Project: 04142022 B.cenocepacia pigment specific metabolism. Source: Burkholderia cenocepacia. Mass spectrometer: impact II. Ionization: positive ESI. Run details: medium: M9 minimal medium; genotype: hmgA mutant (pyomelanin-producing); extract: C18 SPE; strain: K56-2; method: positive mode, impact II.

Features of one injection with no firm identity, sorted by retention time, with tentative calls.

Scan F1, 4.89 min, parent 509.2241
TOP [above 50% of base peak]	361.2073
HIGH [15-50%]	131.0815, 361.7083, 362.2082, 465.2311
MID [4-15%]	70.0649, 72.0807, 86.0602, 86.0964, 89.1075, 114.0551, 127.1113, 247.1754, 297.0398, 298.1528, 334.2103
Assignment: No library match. Formula: undetermined. Low-mass fragments fit 114.0551 C5H8NO2+, 89.1075 C4H13N2+, 86.0602 C4H8NO+, 72.0807 C4H10N+, 70.0649 C4H8N+.

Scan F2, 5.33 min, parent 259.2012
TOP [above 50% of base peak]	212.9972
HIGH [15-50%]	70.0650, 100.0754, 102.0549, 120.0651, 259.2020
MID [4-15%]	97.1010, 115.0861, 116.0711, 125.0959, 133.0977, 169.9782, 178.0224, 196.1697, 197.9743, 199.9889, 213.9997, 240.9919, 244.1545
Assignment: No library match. Formula: undetermined. Low-mass fragments fit 120.0651 C4H10NO3+, 116.0711 C5H10NO2+, 115.0861 C5H11N2O+, 102.0549 C4H8NO2+, 70.0650 C4H8N+. Often a marker: 70.0650 (proline immonium); isomers are possible.

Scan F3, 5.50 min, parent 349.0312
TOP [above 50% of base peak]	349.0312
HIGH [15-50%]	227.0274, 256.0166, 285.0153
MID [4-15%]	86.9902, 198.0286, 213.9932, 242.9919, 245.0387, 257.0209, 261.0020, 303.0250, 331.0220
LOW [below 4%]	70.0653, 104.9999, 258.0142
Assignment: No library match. Formula: undetermined. Mass differences fit CH2O2 to 303.0250, CH2O2 + H2O to 285.0153. Low-mass fragments fit 70.0653 C4H8N+.
